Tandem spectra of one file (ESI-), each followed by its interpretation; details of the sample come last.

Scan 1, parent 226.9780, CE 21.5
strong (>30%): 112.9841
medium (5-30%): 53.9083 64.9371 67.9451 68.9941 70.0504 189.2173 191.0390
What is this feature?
Reads as inorganic or metal-containing ion. A better scan would help confirm this. Estimated probability 0.78. It comes off at 4.5 min.

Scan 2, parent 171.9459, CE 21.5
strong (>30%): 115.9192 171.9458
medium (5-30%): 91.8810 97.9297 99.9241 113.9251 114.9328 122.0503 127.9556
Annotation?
Reads as inorganic or metal-containing ion. Estimated probability 0.80. It comes off at 4.5 min.

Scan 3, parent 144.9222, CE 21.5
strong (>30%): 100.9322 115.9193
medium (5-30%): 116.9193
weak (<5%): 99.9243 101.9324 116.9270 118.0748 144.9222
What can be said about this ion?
Reads as inorganic or metal-containing ion. Estimated probability 0.80. It comes off at 4.5 min.

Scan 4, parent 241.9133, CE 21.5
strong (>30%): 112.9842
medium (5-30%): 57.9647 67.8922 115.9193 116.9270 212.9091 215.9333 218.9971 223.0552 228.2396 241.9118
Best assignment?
Reads as inorganic or metal-containing ion. Estimated probability 0.80. It comes off at 4.5 min.

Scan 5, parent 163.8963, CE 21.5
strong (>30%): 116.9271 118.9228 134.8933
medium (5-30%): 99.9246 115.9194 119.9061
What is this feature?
Reads as inorganic or metal-containing ion. Estimated probability 0.80. It comes off at 4.6 min.

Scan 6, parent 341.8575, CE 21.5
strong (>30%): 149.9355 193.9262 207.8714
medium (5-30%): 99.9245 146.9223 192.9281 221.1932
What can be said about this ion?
Reads as inorganic or metal-containing ion. Estimated probability 0.80. It comes off at 4.5 min.

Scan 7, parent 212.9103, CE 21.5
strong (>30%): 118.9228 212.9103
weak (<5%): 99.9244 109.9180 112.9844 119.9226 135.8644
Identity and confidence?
Reads as inorganic or metal-containing ion. Estimated probability 0.80. It comes off at 4.6 min.

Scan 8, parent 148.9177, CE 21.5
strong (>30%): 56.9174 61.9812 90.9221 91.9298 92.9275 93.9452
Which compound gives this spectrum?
Reads as inorganic or metal-containing ion. Estimated probability 0.80. It comes off at 4.6 min.

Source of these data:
Organism or sample type: Solanum lycopersicum
Mass spectrometer: Thermo Q Exactive Plus Orbitrap
Extract: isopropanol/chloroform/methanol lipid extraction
Method: C30 reversed phase, negative mode
Strain: Moneymaker
Treatment: control (no waterlogging)
Material: roots
Sample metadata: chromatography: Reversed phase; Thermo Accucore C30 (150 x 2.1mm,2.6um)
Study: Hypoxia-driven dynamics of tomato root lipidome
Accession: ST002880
